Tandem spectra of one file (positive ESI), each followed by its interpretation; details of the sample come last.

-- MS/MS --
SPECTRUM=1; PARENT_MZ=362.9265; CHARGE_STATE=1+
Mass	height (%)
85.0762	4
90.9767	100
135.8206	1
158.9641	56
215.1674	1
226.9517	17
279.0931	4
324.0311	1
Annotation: Likely salt cluster ion: C5H5O10Na6+. Eluted at 12.5 min.

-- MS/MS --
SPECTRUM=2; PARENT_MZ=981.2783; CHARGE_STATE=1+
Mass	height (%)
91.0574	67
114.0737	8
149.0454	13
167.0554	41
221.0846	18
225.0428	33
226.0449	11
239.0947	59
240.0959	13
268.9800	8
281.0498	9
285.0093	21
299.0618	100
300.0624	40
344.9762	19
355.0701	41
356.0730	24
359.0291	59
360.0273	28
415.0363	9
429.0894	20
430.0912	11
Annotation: Likely siloxane background ion. Eluted at 12.6 min.

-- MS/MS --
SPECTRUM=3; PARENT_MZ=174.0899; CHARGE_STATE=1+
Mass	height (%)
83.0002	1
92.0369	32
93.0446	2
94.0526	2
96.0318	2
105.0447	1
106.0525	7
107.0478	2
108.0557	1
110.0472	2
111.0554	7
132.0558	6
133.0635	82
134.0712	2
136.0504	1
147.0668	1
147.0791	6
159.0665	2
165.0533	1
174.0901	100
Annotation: Small ions: 132.0558 C7H6N3+. Eluted at 12.6 min.

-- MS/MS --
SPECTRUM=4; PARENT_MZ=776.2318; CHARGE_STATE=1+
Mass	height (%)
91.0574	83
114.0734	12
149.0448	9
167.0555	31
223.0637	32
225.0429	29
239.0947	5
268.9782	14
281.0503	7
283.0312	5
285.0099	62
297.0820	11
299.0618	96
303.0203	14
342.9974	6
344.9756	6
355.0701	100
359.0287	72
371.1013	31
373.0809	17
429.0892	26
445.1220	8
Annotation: Likely siloxane background ion. Eluted at 12.6 min.

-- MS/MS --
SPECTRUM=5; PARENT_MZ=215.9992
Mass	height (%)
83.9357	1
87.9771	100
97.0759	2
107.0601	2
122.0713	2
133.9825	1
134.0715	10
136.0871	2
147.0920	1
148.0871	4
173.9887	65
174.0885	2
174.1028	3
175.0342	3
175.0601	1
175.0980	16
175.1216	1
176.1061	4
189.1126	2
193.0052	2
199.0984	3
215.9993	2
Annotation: Precursor loses C2H2O to 173.9887. Eluted at 12.5 min.

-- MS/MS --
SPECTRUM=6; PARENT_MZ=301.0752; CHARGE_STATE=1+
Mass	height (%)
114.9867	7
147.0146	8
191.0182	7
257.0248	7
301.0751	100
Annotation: [M+H]+ of C14H12N4O2S; best candidate, uncertain: Sulfaquinoxaline, Nc1ccc(S(=O)(=O)Nc2cnc3ccccc3n2)cc1. A better scan would help confirm this. Eluted at 12.6 min.
Fragment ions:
- 147.0146 C8H5NS+•
- 257.0248 C12H7N3O2S+•
- 301.0751 C14H13N4O2S+ (precursor)
Candidates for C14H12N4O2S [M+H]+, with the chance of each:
- Sulfaquinoxaline, Nc1ccc(S(=O)(=O)Nc2cnc3ccccc3n2)cc1, p=0.56
- CC1=NN(c2ccccc2)C(=O)C1C=C1NC(=S)NC1=O, p=0.06
- COc1ccccc1-c1nnc2n1NC(c1ccco1)S2, p=0.04
- not listed, p=0.34

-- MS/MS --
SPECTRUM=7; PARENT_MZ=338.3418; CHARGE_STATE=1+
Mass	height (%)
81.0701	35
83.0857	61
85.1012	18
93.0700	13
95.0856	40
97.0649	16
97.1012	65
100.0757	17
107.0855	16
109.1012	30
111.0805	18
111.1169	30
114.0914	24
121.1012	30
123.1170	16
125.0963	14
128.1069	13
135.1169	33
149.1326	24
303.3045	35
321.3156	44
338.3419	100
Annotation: Ion C22H44NO+, likely [M+H]+ of C22H43NO; structure open. Eluted at 12.5 min.
Fragment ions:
- 81.0701 C6H9+
- 83.0857 C6H11+
- 85.1012 C6H13+
- 93.0700 C7H9+
- 95.0856 C7H11+
- 97.0649 C6H9O+
- 97.1012 C7H13+
- 100.0757 C5H10NO+
- 107.0855 C8H11+
- 109.1012 C8H13+
- 111.0805 C7H11O+
- 111.1169 C8H15+
- 114.0914 C6H12NO+
- 121.1012 C9H13+
- 123.1170 C9H15+
- 125.0963 C8H13O+
- 128.1069 C7H14NO+
- 135.1169 C10H15+
- 149.1326 C11H17+ (C11H27NO lost)
- 303.3045 C22H39+ (H2O + NH3 lost)
- 321.3156 C22H41O+ (NH3 lost)
- 338.3419 C22H44NO+ (precursor)

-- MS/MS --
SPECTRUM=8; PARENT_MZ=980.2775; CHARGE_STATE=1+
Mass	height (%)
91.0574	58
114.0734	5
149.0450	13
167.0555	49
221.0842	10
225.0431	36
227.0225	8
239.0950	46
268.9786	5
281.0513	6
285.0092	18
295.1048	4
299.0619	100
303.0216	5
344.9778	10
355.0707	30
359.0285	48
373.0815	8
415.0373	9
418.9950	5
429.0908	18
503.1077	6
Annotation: Likely siloxane background ion. Eluted at 13.0 min.

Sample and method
Source given for the study: environmental samples
Mass spectrometer: Q Exactive
Run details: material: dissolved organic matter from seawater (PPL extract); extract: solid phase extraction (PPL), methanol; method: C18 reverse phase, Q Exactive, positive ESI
Study: Lab ETNP 2017 and 2018
